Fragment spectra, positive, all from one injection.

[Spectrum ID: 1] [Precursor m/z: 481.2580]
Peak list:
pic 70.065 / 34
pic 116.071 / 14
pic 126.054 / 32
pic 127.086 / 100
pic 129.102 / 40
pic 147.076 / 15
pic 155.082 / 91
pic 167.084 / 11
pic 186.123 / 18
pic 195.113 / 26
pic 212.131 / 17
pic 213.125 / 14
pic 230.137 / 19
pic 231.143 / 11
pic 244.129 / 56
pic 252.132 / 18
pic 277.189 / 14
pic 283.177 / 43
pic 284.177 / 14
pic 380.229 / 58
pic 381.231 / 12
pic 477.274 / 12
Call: By mass alone: 147.076 C5H11N2O3+, 116.071 C5H10NO2+, 70.065 C4H8N+. Commonly read as 70.065 (proline immonium), though other structures fit. tR 2.6 min.

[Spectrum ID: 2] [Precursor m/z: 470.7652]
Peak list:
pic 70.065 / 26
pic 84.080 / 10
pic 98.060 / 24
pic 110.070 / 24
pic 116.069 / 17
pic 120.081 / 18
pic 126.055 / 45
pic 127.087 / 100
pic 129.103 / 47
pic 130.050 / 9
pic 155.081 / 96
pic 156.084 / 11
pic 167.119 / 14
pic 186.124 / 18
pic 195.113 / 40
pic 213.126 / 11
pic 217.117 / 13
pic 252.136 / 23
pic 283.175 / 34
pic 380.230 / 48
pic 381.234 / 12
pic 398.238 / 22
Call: By mass alone: 167.119 C9H15N2O+, 130.050 C5H8NO3+, 120.081 C8H10N+, 84.080 C5H10N+, 70.065 C4H8N+. Commonly read as 120.081 (phenylalanine immonium), 70.065 (proline immonium), though other structures fit. tR 2.7 min.

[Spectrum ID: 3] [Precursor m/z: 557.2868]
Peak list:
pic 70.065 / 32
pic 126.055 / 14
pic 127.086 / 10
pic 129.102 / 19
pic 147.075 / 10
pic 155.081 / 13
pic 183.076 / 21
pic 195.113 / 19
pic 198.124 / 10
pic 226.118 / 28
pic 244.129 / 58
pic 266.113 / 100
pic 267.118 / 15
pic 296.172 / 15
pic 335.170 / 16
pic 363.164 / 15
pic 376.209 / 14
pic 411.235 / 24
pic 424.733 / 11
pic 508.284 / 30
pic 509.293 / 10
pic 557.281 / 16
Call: By mass alone: 70.065 C4H8N+. Commonly read as 70.065 (proline immonium), though other structures fit. tR 2.7 min.

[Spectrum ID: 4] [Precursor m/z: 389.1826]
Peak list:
pic 70.064 / 7 "C4H8N+"
pic 116.071 / 67 "C5H10NO2+"
pic 120.082 / 7 "C8H10N+"
pic 130.065 / 76 "C9H8N+"
pic 131.069 / 9
pic 132.081 / 27 "C9H10N+"
pic 156.081 / 37 "C11H10N+"
pic 157.084 / 5
pic 159.092 / 100 "C10H11N2+"
pic 160.095 / 11
pic 167.081 / 8 "C8H11N2O2+"
pic 170.060 / 26 "C11H8NO+"
pic 174.092 / 15 "C11H12NO+"
pic 183.090 / 12 "C9H13NO3+•"
pic 185.093 / 6 "C8H13N2O3+"
pic 187.087 / 7 "C11H11N2O+"
pic 201.103 / 14 "C12H13N2O+"
pic 203.103 / 26 "C8H15N2O4+"
pic 213.088 / 8 "C9H13N2O4+"
pic 229.098 / 11 "C13H13N2O2+"
pic 246.124 / 6 "C13H16N3O2+"
pic 257.092 / 14 "C14H13N2O3+"
Call: [M+H]+ of C19H24N4O5; probably NC(Cc1c[nH]c2ccccc12)C(=O)NC(CO)C(=O)N1CCCC1C(=O)O or a near isomer. tR 2.9 min.
Possible structures for C19H24N4O5 [M+H]+ (probability): NC(Cc1c[nH]c2ccccc12)C(=O)NC(CO)C(=O)N1CCCC1C(=O)O, p=0.78 | not listed, p=0.22

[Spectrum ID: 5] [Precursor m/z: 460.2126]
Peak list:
pic 84.045 / 8 "C4H6NO+"
pic 86.096 / 10 "C5H12N+"
pic 91.054 / 6 "C7H7+"
pic 93.070 / 20 "C7H9+"
pic 107.086 / 39 "C8H11+"
pic 116.017 / 24 "C4H6NOS+"
pic 130.051 / 10 "C5H8NO3+"
pic 135.117 / 97 "C10H15+"
pic 136.076 / 100 "C8H10NO+"
pic 136.121 / 10
pic 137.079 / 9
pic 142.032 / 7 "C6H8NOS+"
pic 144.012 / 22 "C5H6NO2S+"
pic 151.112 / 8 "C10H15O+"
pic 153.127 / 10 "C10H17O+"
pic 162.022 / 73 "C5H8NO3S+"
pic 167.089 / 9 "C10H15S+"
pic 179.049 / 17
pic 211.116 / 7
pic 228.142 / 7 "C12H22NOS+"
pic 249.160 / 22 "C14H21N2O2+"
pic 313.159 / 10 "C15H25N2O3S+"
Call: Ion C20H34N3O7S+, likely [M+H]+ of C20H33N3O7S; structure open. Likely class: Carboxylic acids and derivatives. tR 3.1 min.

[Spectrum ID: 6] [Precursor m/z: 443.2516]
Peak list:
pic 70.064 / 15 "C4H8N+"
pic 86.097 / 10 "C5H12N+"
pic 110.071 / 7 "C5H8N3+"
pic 116.069 / 4
pic 120.080 / 6 "C8H10N+"
pic 127.086 / 5 "C6H11N2O+"
pic 129.101 / 9
pic 136.074 / 6
pic 142.091 / 6
pic 164.107 / 10 "C10H14NO+"
pic 169.098 / 5 "C8H13N2O2+"
pic 183.149 / 4 "C10H19N2O+"
pic 187.108 / 33 "C8H15N2O3+"
pic 196.133 / 7 "C11H18NO2+"
pic 212.126 / 6 "C6H18N3O5+"
pic 220.096 / 6 "C12H14NO3+"
pic 229.156 / 100 "C11H21N2O3+"
pic 230.141 / 26 "C14H18N2O+•"
pic 357.181 / 29
pic 358.184 / 7
pic 387.189 / 6 "C16H27N4O7+ (C4H8 lost)"
pic 405.204 / 8
Call: Ion C20H35N4O7+, likely [M+H]+ of C20H34N4O7; structure open. This scan alone may not settle the call. tR 3.1 min.

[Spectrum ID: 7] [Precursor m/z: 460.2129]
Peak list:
pic 84.045 / 10 "C4H6NO+"
pic 93.070 / 23 "C7H9+"
pic 107.086 / 30 "C8H11+"
pic 109.101 / 7 "C8H13+"
pic 116.017 / 20 "C4H6NOS+"
pic 130.050 / 9 "C5H8NO3+"
pic 133.101 / 9 "C10H13+"
pic 135.117 / 73 "C10H15+"
pic 136.121 / 10
pic 142.033 / 6 "C6H8NOS+"
pic 144.012 / 19 "C5H6NO2S+"
pic 145.061 / 6 "C5H9N2O3+"
pic 153.127 / 7 "C10H17O+"
pic 162.022 / 100 "C5H8NO3S+"
pic 163.024 / 7
pic 167.090 / 19
pic 170.027 / 7 "C7H8NO2S+"
pic 179.050 / 14
pic 228.142 / 35 "C12H22NOS+"
pic 313.160 / 7 "C15H25N2O3S+"
pic 314.144 / 6 "C15H24NO4S+"
pic 385.180 / 8 "C18H29N2O5S+ (C2H5NO2 lost)"
Call: Ion C20H34N3O7S+, likely [M+H]+ of C20H33N3O7S; structure open. tR 3.2 min.

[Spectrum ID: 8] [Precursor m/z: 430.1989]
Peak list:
pic 91.055 / 5 "C7H7+"
pic 116.071 / 9 "C5H10NO2+"
pic 119.049 / 8 "C8H7O+"
pic 120.082 / 15 "C8H10N+"
pic 136.076 / 100 "C8H10NO+"
pic 137.079 / 9
pic 166.087 / 25 "C9H12NO2+"
pic 187.146 / 44
pic 188.146 / 5
pic 192.102 / 60 "C11H14NO2+"
pic 193.106 / 8
pic 202.088 / 8
pic 215.141 / 27 "C10H19N2O3+"
pic 237.123 / 20 "C12H17N2O3+"
pic 249.122 / 5
pic 267.134 / 15 "C13H19N2O4+"
Call: [M+H]+ of C22H27N3O6; probably Tyr-Thr-Phe, CC(O)C(NC(=O)C(N)Cc1ccc(O)cc1)C(=O)NC(Cc1ccccc1)C(=O)O or a near isomer. tR 3.2 min.
Possible structures for C22H27N3O6 [M+H]+ (probability): Tyr-Thr-Phe, CC(O)C(NC(=O)C(N)Cc1ccc(O)cc1)C(=O)NC(Cc1ccccc1)C(=O)O, p=0.72 | not listed, p=0.28

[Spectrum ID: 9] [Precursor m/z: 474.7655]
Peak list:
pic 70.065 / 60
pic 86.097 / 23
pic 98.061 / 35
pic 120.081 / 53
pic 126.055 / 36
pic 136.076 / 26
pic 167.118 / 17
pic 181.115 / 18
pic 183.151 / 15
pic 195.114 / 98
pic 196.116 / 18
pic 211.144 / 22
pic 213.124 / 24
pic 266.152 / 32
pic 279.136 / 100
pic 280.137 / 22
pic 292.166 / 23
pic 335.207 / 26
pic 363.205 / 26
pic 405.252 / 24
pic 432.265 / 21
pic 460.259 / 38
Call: By mass alone: 126.055 C6H8NO2+, 120.081 C8H10N+, 98.061 C5H8NO+, 86.097 C5H12N+, 70.065 C4H8N+. Commonly read as 120.081 (phenylalanine immonium), 86.097 (leucine or isoleucine immonium), 70.065 (proline immonium), though other structures fit. tR 3.4 min.

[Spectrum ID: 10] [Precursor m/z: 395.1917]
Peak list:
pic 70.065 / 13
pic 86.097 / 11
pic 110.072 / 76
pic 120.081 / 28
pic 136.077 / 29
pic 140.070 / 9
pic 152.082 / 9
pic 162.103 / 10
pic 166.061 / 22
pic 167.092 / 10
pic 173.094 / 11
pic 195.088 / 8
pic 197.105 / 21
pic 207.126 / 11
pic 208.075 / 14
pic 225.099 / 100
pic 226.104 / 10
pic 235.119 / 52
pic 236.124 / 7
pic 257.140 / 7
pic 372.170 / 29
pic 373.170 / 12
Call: By mass alone: 120.081 C8H10N+, 86.097 C5H12N+, 70.065 C4H8N+. Commonly read as 120.081 (phenylalanine immonium), though other structures fit. tR 3.4 min.

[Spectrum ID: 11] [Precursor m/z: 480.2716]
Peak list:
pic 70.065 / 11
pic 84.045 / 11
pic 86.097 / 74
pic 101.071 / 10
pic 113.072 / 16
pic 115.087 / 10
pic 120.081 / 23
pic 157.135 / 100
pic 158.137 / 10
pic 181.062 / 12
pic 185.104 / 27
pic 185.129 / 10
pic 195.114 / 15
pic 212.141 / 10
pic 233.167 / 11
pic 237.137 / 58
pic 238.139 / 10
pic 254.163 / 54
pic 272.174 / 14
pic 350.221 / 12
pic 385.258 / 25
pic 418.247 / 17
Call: By mass alone: 157.135 C8H17N2O+, 120.081 C8H10N+, 115.087 C5H11N2O+, 113.072 C5H9N2O+, 101.071 C4H9N2O+, 86.097 C5H12N+, 84.045 C4H6NO+, 70.065 C4H8N+. Commonly read as 120.081 (phenylalanine immonium), 86.097 (leucine or isoleucine immonium), though other structures fit. tR 3.5 min.

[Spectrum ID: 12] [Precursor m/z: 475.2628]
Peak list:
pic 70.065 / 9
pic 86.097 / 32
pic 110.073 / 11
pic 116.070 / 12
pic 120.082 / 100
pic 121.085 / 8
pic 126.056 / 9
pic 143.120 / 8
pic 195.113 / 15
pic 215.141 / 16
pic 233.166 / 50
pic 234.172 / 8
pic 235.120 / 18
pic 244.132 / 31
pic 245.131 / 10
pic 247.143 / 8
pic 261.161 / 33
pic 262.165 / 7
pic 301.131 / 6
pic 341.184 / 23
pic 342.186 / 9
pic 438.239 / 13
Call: Tentative formulas, best first: C26H39N2O4S+ (88% of fragment height). By mass alone: 126.056 C6H8NO2+, 120.082 C8H10N+, 116.070 C5H10NO2+, 86.097 C5H12N+, 70.065 C4H8N+. Commonly read as 120.082 (phenylalanine immonium), 86.097 (leucine or isoleucine immonium), though other structures fit. tR 3.6 min.

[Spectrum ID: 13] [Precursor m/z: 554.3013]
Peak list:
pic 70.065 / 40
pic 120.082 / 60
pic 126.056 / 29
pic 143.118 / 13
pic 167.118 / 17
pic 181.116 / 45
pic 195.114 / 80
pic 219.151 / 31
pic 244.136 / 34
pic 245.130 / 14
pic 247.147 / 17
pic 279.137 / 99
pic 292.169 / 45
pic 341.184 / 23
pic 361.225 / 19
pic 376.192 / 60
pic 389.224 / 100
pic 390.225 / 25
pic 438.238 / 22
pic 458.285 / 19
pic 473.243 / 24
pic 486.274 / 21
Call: By mass alone: 126.056 C6H8NO2+, 120.082 C8H10N+, 70.065 C4H8N+. Commonly read as 120.082 (phenylalanine immonium), 70.065 (proline immonium), though other structures fit. tR 3.7 min.

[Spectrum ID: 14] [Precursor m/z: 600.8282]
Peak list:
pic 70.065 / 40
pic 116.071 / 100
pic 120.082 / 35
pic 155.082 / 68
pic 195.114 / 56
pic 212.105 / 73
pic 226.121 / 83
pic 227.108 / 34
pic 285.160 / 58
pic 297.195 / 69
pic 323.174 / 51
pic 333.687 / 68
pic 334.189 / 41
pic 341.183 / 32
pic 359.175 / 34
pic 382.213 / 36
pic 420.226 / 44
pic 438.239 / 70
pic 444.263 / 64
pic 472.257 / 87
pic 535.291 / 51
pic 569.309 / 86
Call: By mass alone: 120.082 C8H10N+, 116.071 C5H10NO2+, 70.065 C4H8N+. Commonly read as 120.082 (phenylalanine immonium), 70.065 (proline immonium), though other structures fit. tR 3.7 min.

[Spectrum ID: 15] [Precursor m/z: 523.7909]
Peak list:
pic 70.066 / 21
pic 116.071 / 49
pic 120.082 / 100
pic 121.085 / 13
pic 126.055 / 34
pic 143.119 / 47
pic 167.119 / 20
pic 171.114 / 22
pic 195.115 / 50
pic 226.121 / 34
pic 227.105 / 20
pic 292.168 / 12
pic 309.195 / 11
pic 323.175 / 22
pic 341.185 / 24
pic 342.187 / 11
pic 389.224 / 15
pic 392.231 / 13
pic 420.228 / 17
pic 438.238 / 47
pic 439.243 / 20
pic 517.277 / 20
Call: By mass alone: 167.119 C9H15N2O+, 120.082 C8H10N+, 116.071 C5H10NO2+, 70.066 C4H8N+. Commonly read as 120.082 (phenylalanine immonium), 70.066 (proline immonium), though other structures fit. tR 3.8 min.

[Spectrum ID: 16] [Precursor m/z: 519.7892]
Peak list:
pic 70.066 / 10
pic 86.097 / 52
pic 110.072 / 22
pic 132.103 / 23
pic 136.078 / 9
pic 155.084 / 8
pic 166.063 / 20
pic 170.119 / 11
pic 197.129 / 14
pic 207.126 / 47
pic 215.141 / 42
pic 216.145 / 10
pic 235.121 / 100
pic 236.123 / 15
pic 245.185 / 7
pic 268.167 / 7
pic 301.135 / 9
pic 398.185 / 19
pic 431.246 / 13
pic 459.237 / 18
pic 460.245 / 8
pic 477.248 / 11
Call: By mass alone: 170.119 C9H16NO2+, 132.103 C6H14NO2+, 86.097 C5H12N+. Commonly read as 86.097 (leucine or isoleucine immonium), though other structures fit. tR 3.9 min.

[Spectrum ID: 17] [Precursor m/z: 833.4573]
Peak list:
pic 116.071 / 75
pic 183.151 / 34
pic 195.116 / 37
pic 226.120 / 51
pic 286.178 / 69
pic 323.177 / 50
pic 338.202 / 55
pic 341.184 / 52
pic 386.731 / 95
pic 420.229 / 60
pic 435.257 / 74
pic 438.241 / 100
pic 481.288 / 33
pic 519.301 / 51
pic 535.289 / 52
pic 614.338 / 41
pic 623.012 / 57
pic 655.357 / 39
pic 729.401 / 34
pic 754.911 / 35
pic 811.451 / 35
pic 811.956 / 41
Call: By mass alone: 116.071 C5H10NO2+. tR 3.9 min.

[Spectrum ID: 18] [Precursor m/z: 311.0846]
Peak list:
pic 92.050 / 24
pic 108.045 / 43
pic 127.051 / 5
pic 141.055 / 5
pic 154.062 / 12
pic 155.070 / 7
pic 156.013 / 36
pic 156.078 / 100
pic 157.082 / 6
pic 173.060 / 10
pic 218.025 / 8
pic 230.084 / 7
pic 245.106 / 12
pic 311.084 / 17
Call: By mass alone: 108.045 C6H6NO+, 92.050 C6H6N+. tR 4.0 min.

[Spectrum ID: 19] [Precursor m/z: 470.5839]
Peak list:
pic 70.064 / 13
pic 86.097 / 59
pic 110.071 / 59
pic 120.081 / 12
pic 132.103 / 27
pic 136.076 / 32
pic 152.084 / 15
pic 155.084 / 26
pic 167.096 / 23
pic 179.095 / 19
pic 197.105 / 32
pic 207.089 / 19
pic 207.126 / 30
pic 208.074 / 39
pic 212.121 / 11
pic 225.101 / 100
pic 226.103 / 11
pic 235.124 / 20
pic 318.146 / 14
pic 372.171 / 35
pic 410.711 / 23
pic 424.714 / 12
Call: By mass alone: 136.076 C8H10NO+, 120.081 C8H10N+, 86.097 C5H12N+, 70.064 C4H8N+. Commonly read as 136.076 (tyrosine immonium), 86.097 (leucine or isoleucine immonium), though other structures fit. tR 4.0 min.

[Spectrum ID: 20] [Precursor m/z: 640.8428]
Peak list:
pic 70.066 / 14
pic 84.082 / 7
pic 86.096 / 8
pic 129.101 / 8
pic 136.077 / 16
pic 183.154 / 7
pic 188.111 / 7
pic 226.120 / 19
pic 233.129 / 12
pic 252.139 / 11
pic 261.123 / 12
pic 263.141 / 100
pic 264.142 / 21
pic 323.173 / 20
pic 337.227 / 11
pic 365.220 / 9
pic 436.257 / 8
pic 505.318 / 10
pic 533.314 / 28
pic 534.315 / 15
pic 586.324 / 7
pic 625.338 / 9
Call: By mass alone: 86.096 C5H12N+, 84.082 C5H10N+, 70.066 C4H8N+. tR 4.0 min.

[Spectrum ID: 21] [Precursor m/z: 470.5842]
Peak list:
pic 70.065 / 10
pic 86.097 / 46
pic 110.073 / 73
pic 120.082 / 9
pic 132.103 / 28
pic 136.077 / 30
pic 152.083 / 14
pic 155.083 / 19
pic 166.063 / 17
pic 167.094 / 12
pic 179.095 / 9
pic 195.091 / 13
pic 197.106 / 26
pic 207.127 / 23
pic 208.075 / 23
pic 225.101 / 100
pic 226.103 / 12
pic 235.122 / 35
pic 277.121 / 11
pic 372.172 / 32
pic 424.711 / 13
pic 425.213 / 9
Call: By mass alone: 86.097 C5H12N+, 70.065 C4H8N+. Commonly read as 86.097 (leucine or isoleucine immonium), though other structures fit. tR 4.2 min.

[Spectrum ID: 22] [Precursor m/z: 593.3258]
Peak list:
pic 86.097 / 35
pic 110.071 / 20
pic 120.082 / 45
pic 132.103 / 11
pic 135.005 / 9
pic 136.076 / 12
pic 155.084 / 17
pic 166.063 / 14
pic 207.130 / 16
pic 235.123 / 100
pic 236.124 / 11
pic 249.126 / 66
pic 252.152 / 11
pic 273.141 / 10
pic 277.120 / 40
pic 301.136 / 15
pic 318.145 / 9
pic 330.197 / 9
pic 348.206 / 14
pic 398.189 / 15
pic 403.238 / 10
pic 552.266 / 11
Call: By mass alone: 136.076 C8H10NO+, 86.097 C5H12N+. Commonly read as 86.097 (leucine or isoleucine immonium), though other structures fit. tR 4.2 min.

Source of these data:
Sample origin: Homo sapiens
Acquired on: maXis
Preparation in this study: Saliva extracted with standard methanol extraction; C18 reversed-phase UHPLC, Bruker maXis Impact, positive mode LC-MS/MS, 12 min gradient.
Study design: Saliva from ten healthy volunteers was collected at nine time points over a day, with some time points taken before and after tooth brushing. The study profiles saliva metabolite variation over time and with brushing.
Sample metadata: time: time point 2; material: saliva; extract: methanol; treatment: after tooth brushing
Project: SEED - Saliva Metabolomics
